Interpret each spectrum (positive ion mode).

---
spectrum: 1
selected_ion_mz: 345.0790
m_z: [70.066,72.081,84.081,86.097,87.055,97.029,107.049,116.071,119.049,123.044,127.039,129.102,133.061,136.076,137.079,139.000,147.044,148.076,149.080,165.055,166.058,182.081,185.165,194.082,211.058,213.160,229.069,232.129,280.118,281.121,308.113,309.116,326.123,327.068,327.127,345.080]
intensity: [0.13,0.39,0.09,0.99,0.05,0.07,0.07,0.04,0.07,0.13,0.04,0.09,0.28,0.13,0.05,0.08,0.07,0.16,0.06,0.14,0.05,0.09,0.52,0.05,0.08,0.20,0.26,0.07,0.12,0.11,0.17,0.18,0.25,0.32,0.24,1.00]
Mass differences fit H2O to 327.068. Small ions: 136.076 C8H10NO+, 129.102 C6H13N2O+, 123.044 C7H7O2+, 107.049 C7H7O+, 97.029 C5H5O2+, 87.055 C3H7N2O+, 86.097 C5H12N+, 84.081 C5H10N+, 72.081 C4H10N+, 70.066 C4H8N+. tR 140 s.

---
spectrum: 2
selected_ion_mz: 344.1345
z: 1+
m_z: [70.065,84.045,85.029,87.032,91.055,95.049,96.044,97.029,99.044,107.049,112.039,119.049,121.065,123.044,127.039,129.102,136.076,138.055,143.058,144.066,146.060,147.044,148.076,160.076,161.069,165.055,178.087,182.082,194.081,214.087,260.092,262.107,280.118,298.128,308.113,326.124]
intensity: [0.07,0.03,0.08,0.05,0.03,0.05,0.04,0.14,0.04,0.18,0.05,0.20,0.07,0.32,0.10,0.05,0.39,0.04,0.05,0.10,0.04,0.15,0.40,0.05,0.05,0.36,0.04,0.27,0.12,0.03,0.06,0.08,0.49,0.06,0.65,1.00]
[M+H]+ of C15H21NO8; probably N-Fructosyl tyrosine, O=C(O)C(Cc1ccc(O)cc1)NCC1(O)OC(CO)C(O)C1O or a near isomer. Class: Carboxylic acids and derivatives. tR 138 s.
Annotated peaks: 70.065 = C4H8N+; 85.029 = C4H5O2+; 95.049 = C6H7O+; 97.029 = C5H5O2+; 107.049 = C7H7O+; 112.039 = C5H6NO2+; 119.049 = C8H7O+; 121.065 = C8H9O+; 123.044 = C7H7O2+; 127.039 = C6H7O3+; 136.076 = C8H10NO+; 144.066 = C6H10NO3+; 146.060 = C9H8NO+; 147.044 = C9H7O2+; 148.076 = C9H10NO+; 160.076 = C10H10NO+; 165.055 = C9H9O3+; 178.087 = C10H12NO2+; 182.082 = C9H12NO3+; 194.081 = C10H12NO3+; 260.092 = C14H14NO4+ (loss of CH8O4); 262.107 = C14H16NO4+ (loss of CH6O4); 280.118 = C14H18NO5+ (loss of CH2O2 + H2O); 298.128 = C14H20NO6+ (loss of CH2O2); 308.113 = C15H18NO6+ (loss of 2 H2O); 326.124 = C15H20NO7+ (loss of H2O)
Ranked candidates for C15H21NO8 [M+H]+: N-(1-deoxy-fructopyranos-1-yl)-tyrosine betaine, O=C(O)C(Cc1ccc(O)cc1)NCC1(O)OCC(O)C(O)C1O 18%; N-Fructosyl tyrosine, O=C(O)C(Cc1ccc(O)cc1)NCC1(O)OC(CO)C(O)C1O 17%; O=C(O)C(Cc1ccc(O)cc1)NCC(=O)C(O)C(O)C(O)CO 3%; not listed 62%

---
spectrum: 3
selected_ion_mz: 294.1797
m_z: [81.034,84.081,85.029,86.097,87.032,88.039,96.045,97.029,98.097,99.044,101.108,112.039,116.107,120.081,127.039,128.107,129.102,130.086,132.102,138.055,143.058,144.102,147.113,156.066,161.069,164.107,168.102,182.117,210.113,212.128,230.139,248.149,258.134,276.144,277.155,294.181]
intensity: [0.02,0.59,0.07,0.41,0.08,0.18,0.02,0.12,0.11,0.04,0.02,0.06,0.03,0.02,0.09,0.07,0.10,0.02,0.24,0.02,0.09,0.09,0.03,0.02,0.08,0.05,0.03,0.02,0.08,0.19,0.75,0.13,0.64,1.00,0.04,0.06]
Ion C15H24N3O3+, likely [M+H]+ of C15H23N3O3; structure open. Some main peaks are unassigned, so the spectrum may be mixed. tR 136 s.

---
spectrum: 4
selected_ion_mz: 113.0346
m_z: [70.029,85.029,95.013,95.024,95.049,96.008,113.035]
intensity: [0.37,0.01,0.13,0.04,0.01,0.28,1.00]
Likely Uracil, O=c1cc[nH]c(=O)[nH]1 (C4H4N2O2, [M+H]+). Class: Diazines. tR 138 s.
Annotated peaks: 70.029 = C3H4NO+ (loss of HNCO); 95.024 = C4H3N2O+ (loss of H2O); 96.008 = C4H2NO2+ (loss of NH3); 113.035 = precursor
Ranked candidates for C4H4N2O2 [M+H]+: Uracil, O=c1cc[nH]c(=O)[nH]1 79%; not listed 21%

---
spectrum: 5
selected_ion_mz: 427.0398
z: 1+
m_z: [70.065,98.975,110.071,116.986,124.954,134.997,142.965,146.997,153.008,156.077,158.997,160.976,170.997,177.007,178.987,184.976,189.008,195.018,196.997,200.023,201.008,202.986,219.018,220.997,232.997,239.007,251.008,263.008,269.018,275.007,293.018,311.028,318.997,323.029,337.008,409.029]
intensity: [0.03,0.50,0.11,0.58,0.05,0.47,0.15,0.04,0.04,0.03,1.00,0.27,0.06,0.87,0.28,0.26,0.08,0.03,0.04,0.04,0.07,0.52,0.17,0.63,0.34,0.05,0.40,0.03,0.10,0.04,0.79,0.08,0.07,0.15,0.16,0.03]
Mass differences fit C6H8O6 to 251.008. Small ions: 110.071 C5H8N3+. Candidate ion formulas, none certain: C11H15N4O12S+, score 0.10. tR 142 s.

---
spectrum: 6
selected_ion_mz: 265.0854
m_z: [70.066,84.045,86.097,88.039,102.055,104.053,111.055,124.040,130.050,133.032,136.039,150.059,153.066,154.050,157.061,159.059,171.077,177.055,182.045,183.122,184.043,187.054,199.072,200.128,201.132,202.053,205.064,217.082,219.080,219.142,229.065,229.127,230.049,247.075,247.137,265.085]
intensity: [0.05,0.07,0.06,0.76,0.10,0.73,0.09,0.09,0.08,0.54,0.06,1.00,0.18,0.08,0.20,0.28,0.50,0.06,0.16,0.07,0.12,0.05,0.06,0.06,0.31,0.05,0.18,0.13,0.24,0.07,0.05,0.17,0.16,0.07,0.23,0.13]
[M+H]+ of C9H16N2O5S; a weak lead is Asp-Met, CSCCC(NC(=O)C(N)CC(=O)O)C(=O)O or something close to it. Class: Carboxylic acids and derivatives. tR 135 s.
Annotated peaks: 70.066 = C4H8N+; 84.045 = C4H6NO+; 86.097 = C5H12N+; 88.039 = C3H6NO2+; 102.055 = C4H8NO2+; 104.053 = C4H10NS+; 111.055 = C5H7N2O+; 124.040 = C6H6NO2+; 130.050 = C5H8NO3+; 133.032 = C5H9O2S+; 136.039 = C7H6NO2+; 150.059 = C5H12NO2S+; 153.066 = C7H9N2O2+; 154.050 = C7H8NO3+; 157.061 = C6H9N2O3+; 159.059 = C6H11N2OS+; 171.077 = C7H11N2O3+ (loss of C2H6O2S); 182.045 = C8H8NO4+ (loss of CH9NOS); 184.043 = C8H10NO2S+ (loss of CH7NO3); 187.054 = C7H11N2O2S+ (loss of C2H6O3); 199.072 = C8H11N2O4+ (loss of CH6OS); 202.053 = C8H12NO3S+ (loss of CH5NO2); 205.064 = C7H13N2O3S+ (loss of C2H4O2); 217.082 = C8H13N2O5+ (loss of CH4S); 219.080 = C8H15N2O3S+ (loss of CH2O2); 229.065 = C9H13N2O3S+ (loss of 2 H2O); 230.049 = C9H12NO4S+ (loss of H2O + NH3); 247.075 = C9H15N2O4S+ (loss of H2O); 265.085 = precursor
Ranked candidates for C9H16N2O5S [M+H]+: Asp-Met, CSCCC(NC(=O)C(N)CC(=O)O)C(=O)O 63%; not listed 37%

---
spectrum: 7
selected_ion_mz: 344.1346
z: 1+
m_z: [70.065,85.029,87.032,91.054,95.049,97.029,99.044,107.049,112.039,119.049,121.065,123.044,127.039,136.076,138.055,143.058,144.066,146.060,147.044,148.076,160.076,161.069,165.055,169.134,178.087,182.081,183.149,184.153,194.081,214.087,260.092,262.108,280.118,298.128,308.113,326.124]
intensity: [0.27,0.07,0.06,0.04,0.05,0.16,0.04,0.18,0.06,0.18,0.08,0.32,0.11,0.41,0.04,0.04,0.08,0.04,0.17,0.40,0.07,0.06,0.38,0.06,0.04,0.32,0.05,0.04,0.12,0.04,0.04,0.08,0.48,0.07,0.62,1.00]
[M+H]+ of C15H21NO8; probably N-Fructosyl tyrosine, O=C(O)C(Cc1ccc(O)cc1)NCC1(O)OC(CO)C(O)C1O or a near isomer. Class: Carboxylic acids and derivatives. tR 129 s.
Annotated peaks: 70.065 = C4H8N+; 85.029 = C4H5O2+; 95.049 = C6H7O+; 97.029 = C5H5O2+; 99.044 = C5H7O2+; 107.049 = C7H7O+; 112.039 = C5H6NO2+; 119.049 = C8H7O+; 121.065 = C8H9O+; 123.044 = C7H7O2+; 127.039 = C6H7O3+; 136.076 = C8H10NO+; 138.055 = C7H8NO2+; 144.066 = C6H10NO3+; 146.060 = C9H8NO+; 147.044 = C9H7O2+; 148.076 = C9H10NO+; 160.076 = C10H10NO+; 165.055 = C9H9O3+; 182.081 = C9H12NO3+; 194.081 = C10H12NO3+; 214.087 = C13H12NO2+; 260.092 = C14H14NO4+ (loss of CH8O4); 262.108 = C14H16NO4+ (loss of CH6O4); 280.118 = C14H18NO5+ (loss of CH2O2 + H2O); 298.128 = C14H20NO6+ (loss of CH2O2); 308.113 = C15H18NO6+ (loss of 2 H2O); 326.124 = C15H20NO7+ (loss of H2O)
Ranked candidates for C15H21NO8 [M+H]+: N-(1-deoxy-fructopyranos-1-yl)-tyrosine betaine, O=C(O)C(Cc1ccc(O)cc1)NCC1(O)OCC(O)C(O)C1O 18%; N-Fructosyl tyrosine, O=C(O)C(Cc1ccc(O)cc1)NCC1(O)OC(CO)C(O)C1O 17%; O=C(O)C(Cc1ccc(O)cc1)NCC(=O)C(O)C(O)C(O)CO 3%; not listed 62%

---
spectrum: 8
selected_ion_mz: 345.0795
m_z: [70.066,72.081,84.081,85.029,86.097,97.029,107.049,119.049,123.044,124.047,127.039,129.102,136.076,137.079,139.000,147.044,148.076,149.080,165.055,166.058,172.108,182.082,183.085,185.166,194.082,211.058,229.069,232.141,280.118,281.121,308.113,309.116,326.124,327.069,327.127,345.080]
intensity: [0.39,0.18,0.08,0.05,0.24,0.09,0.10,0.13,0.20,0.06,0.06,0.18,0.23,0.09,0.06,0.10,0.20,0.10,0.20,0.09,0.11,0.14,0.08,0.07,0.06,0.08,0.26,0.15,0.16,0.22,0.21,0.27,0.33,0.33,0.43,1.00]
Mass differences fit H2O to 327.069. Small ions: 136.076 C8H10NO+, 129.102 C6H13N2O+, 127.039 C6H7O3+, 123.044 C7H7O2+, 107.049 C7H7O+, 97.029 C5H5O2+, 86.097 C5H12N+, 85.029 C4H5O2+, 84.081 C5H10N+, 72.081 C4H10N+, 70.066 C4H8N+. tR 130 s.

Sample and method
Source: Solanum lycopersicum
MS platform: Q Exactive
This injection: material: Mesocarp; method: Scherzo column, positive ESI, Q Exactive; extract: methanol-water (1:1)
Project: Tomato Endophyte Positive Mode
Keywords: Tomato, Endophyte
Repository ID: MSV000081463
